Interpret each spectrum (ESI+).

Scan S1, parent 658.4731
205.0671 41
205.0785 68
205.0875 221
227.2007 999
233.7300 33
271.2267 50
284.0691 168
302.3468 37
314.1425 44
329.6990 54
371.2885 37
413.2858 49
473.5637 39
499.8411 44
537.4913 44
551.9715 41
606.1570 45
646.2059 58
Best ion formula, uncertain: C32H68NO12+. (p = 0.63). Retention time: 21.5 min.
Ranked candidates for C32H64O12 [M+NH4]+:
  CCCCCCCCCCCC(=O)OCCOCCOCCOCCOCCOCCOCCOCCOCCOCCO (0.14)
  other (0.86)
Assigned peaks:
  m/z 227.2007 C14H27O2+
  m/z 271.2267 C16H31O3+

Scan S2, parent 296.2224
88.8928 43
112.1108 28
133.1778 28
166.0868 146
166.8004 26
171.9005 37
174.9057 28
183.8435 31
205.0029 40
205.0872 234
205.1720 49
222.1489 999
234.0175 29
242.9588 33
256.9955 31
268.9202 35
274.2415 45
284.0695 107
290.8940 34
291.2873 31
Formula candidates: C17H30NO3+ (27% of fragment height). By mass alone: 166.0868 C9H12NO2+. Retention time: 24.2 min.

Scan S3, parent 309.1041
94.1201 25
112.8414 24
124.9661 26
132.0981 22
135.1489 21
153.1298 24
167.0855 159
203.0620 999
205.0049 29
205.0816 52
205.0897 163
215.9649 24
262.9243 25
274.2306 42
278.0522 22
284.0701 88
Formula candidates: C19H18O2P+ (34% of fragment height). Retention time: 8.0 min.

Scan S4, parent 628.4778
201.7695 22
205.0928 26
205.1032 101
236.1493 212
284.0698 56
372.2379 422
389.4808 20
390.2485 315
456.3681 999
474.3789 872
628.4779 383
Formula candidates: C35H66NO8+ (65% of fragment height). If C35H66NO8+: peaks explained: 474.3789 C26H52NO6+, 456.3681 C26H50NO5+, 390.2485 C19H36NO7+, 372.2379 C19H34NO6+, 236.1493 C10H22NO5+. Retention time: 31.9 min.

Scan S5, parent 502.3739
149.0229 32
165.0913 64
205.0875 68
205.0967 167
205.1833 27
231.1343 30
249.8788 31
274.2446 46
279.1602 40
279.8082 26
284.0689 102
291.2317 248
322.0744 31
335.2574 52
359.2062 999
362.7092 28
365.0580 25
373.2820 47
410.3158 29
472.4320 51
Formula candidates: C27H52NO7+ (31% of fragment height). By mass alone: 165.0913 C10H13O2+. Retention time: 23.1 min.

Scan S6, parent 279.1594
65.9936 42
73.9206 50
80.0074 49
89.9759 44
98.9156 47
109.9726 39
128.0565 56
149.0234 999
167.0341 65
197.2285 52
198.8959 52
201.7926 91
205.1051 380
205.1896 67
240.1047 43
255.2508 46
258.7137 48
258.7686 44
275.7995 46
Ion C16H23O4+, likely [M+H]+ of C16H22O4; structure open. Class: Benzene and substituted derivatives. A better scan would help confirm this. (p = 0.91). Retention time: 39.1 min.
Ranked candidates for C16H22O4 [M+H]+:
  Dibutyl phthalate, CCCCOC(=O)c1ccccc1C(=O)OCCCC (0.26)
  Diisobutyl phthalate, CC(C)COC(=O)c1ccccc1C(=O)OCC(C)C (0.05)
  Dibutyl terephthalate, CCCCOC(=O)c1ccc(C(=O)OCCCC)cc1 (0.03)
  other (0.66)
Assigned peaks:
  m/z 149.0234 C8H5O3+
  m/z 167.0341 C8H7O4+

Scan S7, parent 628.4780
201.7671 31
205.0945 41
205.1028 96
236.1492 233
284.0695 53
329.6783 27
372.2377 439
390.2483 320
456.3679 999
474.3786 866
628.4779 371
Formula candidates: C35H66NO8+ (70% of fragment height). If C35H66NO8+: fragment formulas: 474.3786 C26H52NO6+, 456.3679 C26H50NO5+, 390.2483 C19H36NO7+, 372.2377 C19H34NO6+, 236.1492 C10H22NO5+. Retention time: 31.9 min.

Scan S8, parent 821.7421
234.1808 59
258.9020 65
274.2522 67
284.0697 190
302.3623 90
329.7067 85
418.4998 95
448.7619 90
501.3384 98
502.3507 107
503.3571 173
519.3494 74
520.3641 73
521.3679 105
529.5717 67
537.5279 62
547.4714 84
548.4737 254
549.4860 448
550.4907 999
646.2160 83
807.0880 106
The ion is C51H98NO6+. What was isolated is the M+1 isotope of that ion. Retention time: 32.9 min.

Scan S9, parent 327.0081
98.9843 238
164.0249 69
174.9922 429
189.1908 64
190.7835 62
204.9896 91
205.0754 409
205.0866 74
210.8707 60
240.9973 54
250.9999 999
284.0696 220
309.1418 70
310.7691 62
Best ion formula, uncertain: C9H19Cl3O4P+. The call may need more than this one scan. (p = 0.59). Retention time: 12.5 min.
Ranked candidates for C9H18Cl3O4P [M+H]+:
  Tris(1-chloro-2-propyl)phosphate, CC(CCl)OP(=O)(OC(C)CCl)OC(C)CCl (0.16)
  other (0.84)

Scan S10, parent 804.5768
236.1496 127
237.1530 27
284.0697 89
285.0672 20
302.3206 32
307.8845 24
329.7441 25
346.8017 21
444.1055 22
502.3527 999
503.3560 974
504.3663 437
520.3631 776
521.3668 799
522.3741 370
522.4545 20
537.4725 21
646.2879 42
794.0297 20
Ion C50H78NO7+, likely [M+H]+ of C50H77NO7; structure open. Retention time: 37.8 min.

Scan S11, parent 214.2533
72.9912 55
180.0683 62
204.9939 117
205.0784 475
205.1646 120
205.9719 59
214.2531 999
Best ion formula, uncertain: C14H32N+. Retention time: 16.3 min.

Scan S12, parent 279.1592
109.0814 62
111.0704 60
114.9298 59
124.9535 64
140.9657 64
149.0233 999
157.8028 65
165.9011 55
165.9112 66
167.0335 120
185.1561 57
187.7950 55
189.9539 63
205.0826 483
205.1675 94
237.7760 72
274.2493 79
[M+H]+ of C16H22O4; a weak lead is Dibutyl phthalate, CCCCOC(=O)c1ccccc1C(=O)OCCCC or something close to it. Class: Benzene and substituted derivatives. A better scan would help confirm this. (p = 0.59). Retention time: 8.3 min.
Ranked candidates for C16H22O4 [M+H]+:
  Dibutyl phthalate, CCCCOC(=O)c1ccccc1C(=O)OCCCC (0.27)
  Diisobutyl phthalate, CC(C)COC(=O)c1ccccc1C(=O)OCC(C)C (0.03)
  other (0.70)
Assigned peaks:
  m/z 149.0233 C8H5O3+
  m/z 167.0335 C8H7O4+

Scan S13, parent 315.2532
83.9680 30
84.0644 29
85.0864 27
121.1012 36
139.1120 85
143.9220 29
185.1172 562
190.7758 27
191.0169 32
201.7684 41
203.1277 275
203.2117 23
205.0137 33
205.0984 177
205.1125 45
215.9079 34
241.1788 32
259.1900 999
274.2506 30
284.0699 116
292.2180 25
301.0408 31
[M+H]+ of C18H34O4; best candidate, uncertain: Dibutyl sebacate, CCCCOC(=O)CCCCCCCCC(=O)OCCCC. Class: Fatty Acyls. (p = 0.63). Retention time: 29.8 min.
Ranked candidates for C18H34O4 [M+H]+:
  Dibutyl sebacate, CCCCOC(=O)CCCCCCCCC(=O)OCCCC (0.63)
  other (0.37)
Assigned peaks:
  m/z 139.1120 C9H15O+
  m/z 185.1172 C10H17O3+
  m/z 203.1277 C10H19O4+
  m/z 259.1900 C14H27O4+ (C4H8 lost)

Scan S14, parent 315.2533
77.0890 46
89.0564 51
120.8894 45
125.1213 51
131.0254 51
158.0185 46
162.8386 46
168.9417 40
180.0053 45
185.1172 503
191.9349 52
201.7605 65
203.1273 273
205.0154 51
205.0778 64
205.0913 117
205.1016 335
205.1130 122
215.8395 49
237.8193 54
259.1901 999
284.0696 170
[M+H]+ of C18H34O4; a weak lead is Dibutyl sebacate, CCCCOC(=O)CCCCCCCCC(=O)OCCCC or something close to it. Class: Fatty Acyls. A better scan would help confirm this. (p = 0.56). Retention time: 30.3 min.
Ranked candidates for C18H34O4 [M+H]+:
  Dibutyl sebacate, CCCCOC(=O)CCCCCCCCC(=O)OCCCC (0.37)
  bis(2-methylpropyl) decanedioate, CC(C)COC(=O)CCCCCCCCC(=O)OCC(C)C (0.05)
  other (0.58)
Assigned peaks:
  m/z 185.1172 C10H17O3+
  m/z 203.1273 C10H19O4+
  m/z 259.1901 C14H27O4+ (C4H8 lost)

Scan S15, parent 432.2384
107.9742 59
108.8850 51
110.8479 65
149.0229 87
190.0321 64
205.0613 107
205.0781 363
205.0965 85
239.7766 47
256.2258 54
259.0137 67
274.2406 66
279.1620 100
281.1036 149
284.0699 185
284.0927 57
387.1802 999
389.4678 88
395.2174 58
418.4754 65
Precursor loses C2H7N to 387.1802. By mass alone: 149.0229 C8H5O3+. Retention time: 11.1 min.

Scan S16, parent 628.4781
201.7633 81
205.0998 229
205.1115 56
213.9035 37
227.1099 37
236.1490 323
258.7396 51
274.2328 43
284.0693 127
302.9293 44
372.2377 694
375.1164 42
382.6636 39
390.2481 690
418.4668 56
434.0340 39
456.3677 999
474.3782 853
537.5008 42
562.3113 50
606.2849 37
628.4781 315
Formula candidates: C35H66NO8+ (53% of fragment height). If C35H66NO8+: fragment formulas: 474.3782 C26H52NO6+, 456.3677 C26H50NO5+, 390.2481 C19H36NO7+, 372.2377 C19H34NO6+, 236.1490 C10H22NO5+. Retention time: 31.4 min.

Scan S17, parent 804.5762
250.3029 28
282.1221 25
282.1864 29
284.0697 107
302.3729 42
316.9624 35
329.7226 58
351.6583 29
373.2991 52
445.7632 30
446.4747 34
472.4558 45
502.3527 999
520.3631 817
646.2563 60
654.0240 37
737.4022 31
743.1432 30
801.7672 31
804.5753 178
Ion C50H78NO7+, likely [M+H]+ of C50H77NO7; structure open. (p = 0.92). Retention time: 37.3 min.
Assigned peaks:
  m/z 502.3527 C30H48NO5+
  m/z 520.3631 C30H50NO6+
  m/z 804.5753 precursor

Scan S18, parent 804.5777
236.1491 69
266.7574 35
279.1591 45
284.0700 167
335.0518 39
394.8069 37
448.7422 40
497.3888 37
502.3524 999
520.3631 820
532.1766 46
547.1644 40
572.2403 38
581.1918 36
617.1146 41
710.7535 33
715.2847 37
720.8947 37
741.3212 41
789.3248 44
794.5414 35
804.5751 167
Ion C50H78NO7+, likely [M+H]+ of C50H77NO7; structure open. A better scan would help confirm this. (p = 0.89). Retention time: 23.8 min.
Assigned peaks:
  m/z 236.1491 C10H22NO5+
  m/z 279.1591 C16H23O4+
  m/z 502.3524 C30H48NO5+
  m/z 520.3631 C30H50NO6+
  m/z 804.5751 precursor

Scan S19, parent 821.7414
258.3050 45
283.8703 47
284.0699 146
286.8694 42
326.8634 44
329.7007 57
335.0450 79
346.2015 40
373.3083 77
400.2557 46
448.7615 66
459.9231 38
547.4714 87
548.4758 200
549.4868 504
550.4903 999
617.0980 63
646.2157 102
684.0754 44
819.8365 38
The ion is C51H98NO6+. What was isolated is the M+1 isotope of that ion. Retention time: 33.6 min.

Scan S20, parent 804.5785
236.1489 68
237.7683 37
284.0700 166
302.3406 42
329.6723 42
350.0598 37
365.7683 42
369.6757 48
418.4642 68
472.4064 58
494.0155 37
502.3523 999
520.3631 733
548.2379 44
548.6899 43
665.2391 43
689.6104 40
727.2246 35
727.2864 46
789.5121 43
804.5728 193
Ion C50H78NO7+, likely [M+H]+ of C50H77NO7; structure open. A better scan would help confirm this. (p = 0.85). Retention time: 24.4 min.
Assigned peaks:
  m/z 236.1489 C10H22NO5+
  m/z 502.3523 C30H48NO5+
  m/z 520.3631 C30H50NO6+
  m/z 804.5728 precursor

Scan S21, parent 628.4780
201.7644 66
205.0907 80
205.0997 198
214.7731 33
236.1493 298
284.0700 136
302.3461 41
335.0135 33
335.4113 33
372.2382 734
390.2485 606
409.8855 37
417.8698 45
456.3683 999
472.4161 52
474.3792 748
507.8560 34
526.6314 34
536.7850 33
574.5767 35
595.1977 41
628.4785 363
Formula candidates: C35H66NO8+ (59% of fragment height). If C35H66NO8+: peaks explained: 474.3792 C26H52NO6+, 456.3683 C26H50NO5+, 390.2485 C19H36NO7+, 372.2382 C19H34NO6+, 236.1493 C10H22NO5+. Retention time: 31.4 min.

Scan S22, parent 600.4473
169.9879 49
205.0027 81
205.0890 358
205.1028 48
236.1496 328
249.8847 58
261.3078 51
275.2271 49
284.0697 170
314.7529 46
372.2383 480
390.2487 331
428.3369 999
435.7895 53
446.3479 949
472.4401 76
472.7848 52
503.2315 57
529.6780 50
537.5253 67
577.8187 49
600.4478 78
Formula candidates: C34H66NO3S2+ (59% of fragment height); C33H62NO8+ (56% of fragment height). If right, neutral C34H65NO3S2, [M+H]+. If C34H66NO3S2+: assigned ions: 446.3479 C25H52NOS2+, 428.3369 C25H50NS2+, 390.2487 C20H40NO2S2+, 372.2383 C20H38NOS2+, 236.1496 C11H26NS2+, 205.0890 C9H17O3S+. Retention time: 25.7 min.

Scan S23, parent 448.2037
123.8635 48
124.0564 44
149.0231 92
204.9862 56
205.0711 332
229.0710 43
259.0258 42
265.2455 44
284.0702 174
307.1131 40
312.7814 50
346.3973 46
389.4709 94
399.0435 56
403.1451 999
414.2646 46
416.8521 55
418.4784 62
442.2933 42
Precursor loses C2H7N to 403.1451. By mass alone: 149.0231 C8H5O3+. Retention time: 12.0 min.

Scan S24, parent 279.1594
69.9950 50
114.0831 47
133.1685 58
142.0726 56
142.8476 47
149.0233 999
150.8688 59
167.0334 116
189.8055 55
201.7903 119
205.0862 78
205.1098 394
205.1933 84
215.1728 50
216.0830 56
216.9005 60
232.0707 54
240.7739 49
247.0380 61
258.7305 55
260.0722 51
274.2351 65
Ion C16H23O4+, likely [M+H]+ of C16H22O4; structure open. Class: Benzene and substituted derivatives. (p = 0.81). Retention time: 39.7 min.
Ranked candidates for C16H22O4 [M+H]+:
  Dibutyl phthalate, CCCCOC(=O)c1ccccc1C(=O)OCCCC (0.16)
  Diisobutyl phthalate, CC(C)COC(=O)c1ccccc1C(=O)OCC(C)C (0.03)
  other (0.81)
Assigned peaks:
  m/z 149.0233 C8H5O3+
  m/z 167.0334 C8H7O4+
  m/z 205.0862 C12H13O3+ (C4H10O lost)

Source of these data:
Organism: Chlorella sorokiniana
Instrument: LTQ Orbitrap
Preparation in this study: Microalgal cultures extracted with ethyl acetate, methanol, butanol, butanol:dichloromethane (1:1) or acetonitrile; analysed by LC-MS on an LTQ Orbitrap.
Study design: Chlorella sorokiniana cultures were extracted with different organic solvents to compare the metabolites recovered. The design compares extraction solvents with two replicate extractions each.
Material: culture
Extract: butanol
Study: Thesis - Chapter 3: Extraction Solvent
Tags: Microalgae
